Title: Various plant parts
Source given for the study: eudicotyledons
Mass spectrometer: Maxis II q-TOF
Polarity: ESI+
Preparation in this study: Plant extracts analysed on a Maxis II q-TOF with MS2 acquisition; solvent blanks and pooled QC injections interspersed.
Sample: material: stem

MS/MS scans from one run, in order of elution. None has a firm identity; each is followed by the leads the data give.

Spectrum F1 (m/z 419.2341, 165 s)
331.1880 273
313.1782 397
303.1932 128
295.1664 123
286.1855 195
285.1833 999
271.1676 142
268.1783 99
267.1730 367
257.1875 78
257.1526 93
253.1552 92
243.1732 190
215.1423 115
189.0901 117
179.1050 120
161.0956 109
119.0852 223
Formula candidates: C24H36O4P+ (100% of fragment height). The first would be C24H35O4P as [M+H]+. Assuming C24H36O4P+: fragments: 257.1875 C18H25O+, 243.1732 C17H23O+, 215.1423 C15H19O+, 161.0956 C11H13O+, 119.0852 C9H11+. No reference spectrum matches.

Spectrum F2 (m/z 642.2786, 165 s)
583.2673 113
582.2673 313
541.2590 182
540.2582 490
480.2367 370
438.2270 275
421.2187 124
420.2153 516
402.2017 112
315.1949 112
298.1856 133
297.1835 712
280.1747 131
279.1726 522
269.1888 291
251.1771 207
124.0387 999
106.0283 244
Formula candidates: C30H44NO14+ (100% of fragment height). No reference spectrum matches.

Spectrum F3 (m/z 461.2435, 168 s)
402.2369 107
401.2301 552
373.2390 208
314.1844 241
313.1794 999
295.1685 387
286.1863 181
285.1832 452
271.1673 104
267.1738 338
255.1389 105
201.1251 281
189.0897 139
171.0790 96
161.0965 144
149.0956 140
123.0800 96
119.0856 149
Formula candidates: C28H33N2O4+ (93% of fragment height). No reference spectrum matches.

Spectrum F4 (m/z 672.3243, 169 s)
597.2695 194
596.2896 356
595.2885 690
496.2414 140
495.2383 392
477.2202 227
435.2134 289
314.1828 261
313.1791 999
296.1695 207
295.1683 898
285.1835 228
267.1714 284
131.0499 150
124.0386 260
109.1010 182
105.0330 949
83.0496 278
Formula candidates: C32H50NO14+ (96% of fragment height). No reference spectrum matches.

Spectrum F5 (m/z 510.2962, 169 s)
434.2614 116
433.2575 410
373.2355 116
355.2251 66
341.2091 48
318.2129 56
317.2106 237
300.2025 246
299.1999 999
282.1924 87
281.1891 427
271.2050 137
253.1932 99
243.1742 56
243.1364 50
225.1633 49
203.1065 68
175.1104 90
Formula candidates: C27H45NO6P+ (100% of fragment height). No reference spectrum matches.

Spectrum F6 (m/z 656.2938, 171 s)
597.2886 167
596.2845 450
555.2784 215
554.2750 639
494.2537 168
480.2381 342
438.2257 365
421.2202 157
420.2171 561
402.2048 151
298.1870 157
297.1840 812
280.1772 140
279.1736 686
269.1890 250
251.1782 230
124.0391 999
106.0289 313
Formula candidates: C31H46NO14+ (100% of fragment height). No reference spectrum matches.

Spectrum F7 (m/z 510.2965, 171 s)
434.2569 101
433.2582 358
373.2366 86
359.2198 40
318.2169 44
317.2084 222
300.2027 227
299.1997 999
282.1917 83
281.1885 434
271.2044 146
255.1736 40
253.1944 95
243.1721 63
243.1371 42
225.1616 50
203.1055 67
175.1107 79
Formula candidates: C27H45NO6P+ (100% of fragment height). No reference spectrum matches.

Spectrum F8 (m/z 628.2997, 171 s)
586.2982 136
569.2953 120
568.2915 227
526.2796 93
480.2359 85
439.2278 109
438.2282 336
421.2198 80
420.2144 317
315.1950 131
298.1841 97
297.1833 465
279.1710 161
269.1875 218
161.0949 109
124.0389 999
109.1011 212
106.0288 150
Ion formula probably C30H46NO13+. This scan alone may not settle the call.
Peak assignments: 569.2953 C29H45O11+ (CHNO2 lost); 480.2359 C28H34NO6+; 439.2278 C23H35O8+; 438.2282 C19H36NO10+; 315.1950 C20H27O3+; 297.1833 C20H25O2+; 279.1710 C20H23O+; 269.1875 C19H25O+; 161.0949 C11H13O+; 109.1011 C8H13+

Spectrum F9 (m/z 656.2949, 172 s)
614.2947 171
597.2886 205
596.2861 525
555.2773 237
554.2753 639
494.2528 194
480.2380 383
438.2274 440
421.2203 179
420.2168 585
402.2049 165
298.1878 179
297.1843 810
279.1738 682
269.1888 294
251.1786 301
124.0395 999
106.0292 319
Formula candidates: C31H46NO14+ (100% of fragment height). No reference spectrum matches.

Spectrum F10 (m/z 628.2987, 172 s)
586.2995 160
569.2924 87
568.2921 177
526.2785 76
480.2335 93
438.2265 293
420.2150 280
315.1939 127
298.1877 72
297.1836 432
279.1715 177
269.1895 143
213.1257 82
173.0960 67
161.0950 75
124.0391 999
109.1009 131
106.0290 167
Ion formula probably C30H46NO13+. This scan alone may not settle the call.
Peak assignments: 569.2924 C29H45O11+ (CHNO2 lost); 480.2335 C28H34NO6+; 315.1939 C20H27O3+; 297.1836 C20H25O2+; 279.1715 C20H23O+; 269.1895 C19H25O+; 213.1257 C15H17O+; 173.0960 C12H13O+; 161.0950 C11H13O+; 109.1009 C8H13+

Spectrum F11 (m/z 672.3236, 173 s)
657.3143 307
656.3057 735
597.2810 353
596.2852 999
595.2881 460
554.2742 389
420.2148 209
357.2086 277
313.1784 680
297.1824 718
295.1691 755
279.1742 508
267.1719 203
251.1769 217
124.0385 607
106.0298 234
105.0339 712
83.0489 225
Formula candidates: C32H50NO14+ (97% of fragment height). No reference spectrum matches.

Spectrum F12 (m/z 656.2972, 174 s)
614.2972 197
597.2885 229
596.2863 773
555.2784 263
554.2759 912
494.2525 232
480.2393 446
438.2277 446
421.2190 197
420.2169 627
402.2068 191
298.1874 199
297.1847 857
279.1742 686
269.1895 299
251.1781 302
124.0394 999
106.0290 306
C35H46NO11+; most likely C35H45NO11 as [M+H]+. No structure assigned.
Peak assignments: 614.2972 C33H44NO10+ (C2H2O lost); 596.2863 C33H42NO9+ (C2H4O2 lost); 554.2759 C31H40NO8+; 494.2525 C29H36NO6+; 420.2169 C26H30NO4+; 297.1847 C20H25O2+; 279.1742 C20H23O+; 269.1895 C19H25O+; 251.1781 C19H23+; 124.0394 C6H6NO2+; 106.0290 C6H4NO+
Structure candidates for C35H45NO11 [M+H]+, most likely first: C=C1CC(OC(C)=O)C(OC(=O)c2cccnc2)C(C)(C)C=CC(C)C(=O)C2(OC(C)=O)CC(C)C(OC(=O)CC)C2C1OC(C)=O, p=24%; none of these, p=76%

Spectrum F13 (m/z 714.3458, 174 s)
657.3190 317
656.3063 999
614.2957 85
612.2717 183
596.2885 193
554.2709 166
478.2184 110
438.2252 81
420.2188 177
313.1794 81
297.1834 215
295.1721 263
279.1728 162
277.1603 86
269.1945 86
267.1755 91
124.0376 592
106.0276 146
Formula candidates: C38H52NO12+ (97% of fragment height); C36H53NNaO12+ (100% of fragment height); C45H48NO7+ (97% of fragment height). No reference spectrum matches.

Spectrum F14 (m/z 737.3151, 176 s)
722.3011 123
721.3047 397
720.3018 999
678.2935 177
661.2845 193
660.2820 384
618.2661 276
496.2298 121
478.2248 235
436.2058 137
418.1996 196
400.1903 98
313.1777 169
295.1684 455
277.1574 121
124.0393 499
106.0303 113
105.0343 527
C38H50NaO13+; most likely C38H50O13 as [M+Na]+. No structure assigned. This ion alone may not settle the call.
Peak assignments: 105.0343 C7H5O+

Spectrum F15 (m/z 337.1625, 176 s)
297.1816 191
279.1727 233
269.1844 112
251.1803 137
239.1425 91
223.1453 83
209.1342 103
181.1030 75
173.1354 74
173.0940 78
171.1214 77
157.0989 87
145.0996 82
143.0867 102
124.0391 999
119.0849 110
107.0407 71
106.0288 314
Formula candidates: C14H29N2O3S2+ (86% of fragment height). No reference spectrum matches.

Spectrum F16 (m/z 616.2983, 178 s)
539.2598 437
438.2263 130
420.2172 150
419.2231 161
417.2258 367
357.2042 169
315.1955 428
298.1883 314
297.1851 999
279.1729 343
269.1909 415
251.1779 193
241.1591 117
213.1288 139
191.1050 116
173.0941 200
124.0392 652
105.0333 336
Formula candidates: C29H46NO13+ (97% of fragment height). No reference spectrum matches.

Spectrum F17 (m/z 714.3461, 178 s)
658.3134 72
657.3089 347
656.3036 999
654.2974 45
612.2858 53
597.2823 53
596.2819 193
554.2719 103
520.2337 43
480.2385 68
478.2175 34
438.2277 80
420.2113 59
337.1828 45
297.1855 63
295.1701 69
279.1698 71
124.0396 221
Formula candidates: C38H52NO12+ (100% of fragment height); C45H48NO7+ (100% of fragment height). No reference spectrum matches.

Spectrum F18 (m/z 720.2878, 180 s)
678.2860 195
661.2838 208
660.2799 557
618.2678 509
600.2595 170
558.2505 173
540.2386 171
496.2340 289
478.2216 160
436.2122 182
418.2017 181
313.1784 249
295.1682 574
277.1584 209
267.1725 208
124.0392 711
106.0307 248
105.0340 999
Formula candidates: C35H46NO15+ (95% of fragment height). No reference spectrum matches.

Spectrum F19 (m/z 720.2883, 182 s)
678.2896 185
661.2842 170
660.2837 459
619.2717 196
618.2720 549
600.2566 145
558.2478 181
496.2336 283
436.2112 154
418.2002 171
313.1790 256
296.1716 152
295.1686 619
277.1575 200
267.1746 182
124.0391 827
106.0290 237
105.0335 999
Formula candidates: C35H46NO15+ (100% of fragment height). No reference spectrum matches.

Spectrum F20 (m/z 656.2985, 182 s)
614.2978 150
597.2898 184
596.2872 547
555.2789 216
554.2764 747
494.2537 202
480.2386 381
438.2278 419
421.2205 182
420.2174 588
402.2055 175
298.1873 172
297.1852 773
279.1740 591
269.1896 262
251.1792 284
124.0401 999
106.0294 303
C35H46NO11+; most likely C35H45NO11 as [M+H]+. No structure assigned.
Peak assignments: 614.2978 C33H44NO10+ (C2H2O lost); 596.2872 C33H42NO9+ (C2H4O2 lost); 554.2764 C31H40NO8+; 494.2537 C29H36NO6+; 402.2055 C26H28NO3+; 297.1852 C20H25O2+; 279.1740 C20H23O+; 269.1896 C19H25O+; 251.1792 C19H23+; 124.0401 C6H6NO2+; 106.0294 C6H4NO+
Structure candidates for C35H45NO11 [M+H]+, most likely first: C=C1CC(OC(C)=O)C(OC(=O)c2cccnc2)C(C)(C)C=CC(C)C(=O)C2(OC(C)=O)CC(C)C(OC(=O)CC)C2C1OC(C)=O, p=24%; none of these, p=76%

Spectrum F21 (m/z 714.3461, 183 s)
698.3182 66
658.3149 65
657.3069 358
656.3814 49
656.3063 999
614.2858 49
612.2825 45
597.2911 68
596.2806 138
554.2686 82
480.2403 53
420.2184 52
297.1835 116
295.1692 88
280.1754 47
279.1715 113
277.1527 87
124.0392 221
Formula candidates: C38H52NO12+ (97% of fragment height); C45H48NO7+ (97% of fragment height). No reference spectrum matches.

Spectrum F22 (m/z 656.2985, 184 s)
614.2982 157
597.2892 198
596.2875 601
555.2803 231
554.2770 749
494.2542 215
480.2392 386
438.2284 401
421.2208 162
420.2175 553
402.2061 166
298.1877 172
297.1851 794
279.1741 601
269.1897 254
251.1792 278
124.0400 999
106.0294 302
C35H46NO11+; most likely C35H45NO11 as [M+H]+. No structure assigned. This scan alone may not settle the call.
Peak assignments: 614.2982 C33H44NO10+ (C2H2O lost); 596.2875 C33H42NO9+ (C2H4O2 lost); 554.2770 C31H40NO8+; 494.2542 C29H36NO6+; 402.2061 C26H28NO3+; 297.1851 C20H25O2+; 279.1741 C20H23O+; 269.1897 C19H25O+; 251.1792 C19H23+; 124.0400 C6H6NO2+; 106.0294 C6H4NO+
Structure candidates for C35H45NO11 [M+H]+, most likely first: C=C1CC(OC(C)=O)C(OC(=O)c2cccnc2)C(C)(C)C=CC(C)C(=O)C2(OC(C)=O)CC(C)C(OC(=O)CC)C2C1OC(C)=O, p=33%; none of these, p=67%

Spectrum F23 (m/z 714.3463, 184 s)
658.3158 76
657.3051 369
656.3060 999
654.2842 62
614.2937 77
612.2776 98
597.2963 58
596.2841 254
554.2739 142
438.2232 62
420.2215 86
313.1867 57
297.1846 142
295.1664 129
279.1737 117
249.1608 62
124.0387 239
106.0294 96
Formula candidates: C36H53NNaO12+ (100% of fragment height). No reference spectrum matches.

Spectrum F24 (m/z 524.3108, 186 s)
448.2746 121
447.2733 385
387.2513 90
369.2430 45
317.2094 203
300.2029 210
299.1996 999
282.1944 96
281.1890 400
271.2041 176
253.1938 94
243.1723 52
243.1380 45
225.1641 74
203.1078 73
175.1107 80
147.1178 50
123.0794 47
Formula candidates: C28H47NO6P+ (100% of fragment height). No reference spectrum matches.

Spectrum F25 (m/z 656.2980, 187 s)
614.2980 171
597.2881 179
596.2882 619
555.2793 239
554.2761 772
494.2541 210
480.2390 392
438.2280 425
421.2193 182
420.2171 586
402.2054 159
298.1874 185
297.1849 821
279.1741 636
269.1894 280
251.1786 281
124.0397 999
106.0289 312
C35H46NO11+; most likely C35H45NO11 as [M+H]+. No structure assigned.
Peak assignments: 614.2980 C33H44NO10+ (C2H2O lost); 596.2882 C33H42NO9+ (C2H4O2 lost); 554.2761 C31H40NO8+; 494.2541 C29H36NO6+; 402.2054 C26H28NO3+; 297.1849 C20H25O2+; 279.1741 C20H23O+; 269.1894 C19H25O+; 251.1786 C19H23+; 124.0397 C6H6NO2+; 106.0289 C6H4NO+
Structure candidates for C35H45NO11 [M+H]+, most likely first: C=C1CC(OC(C)=O)C(OC(=O)c2cccnc2)C(C)(C)C=CC(C)C(=O)C2(OC(C)=O)CC(C)C(OC(=O)CC)C2C1OC(C)=O, p=24%; none of these, p=76%
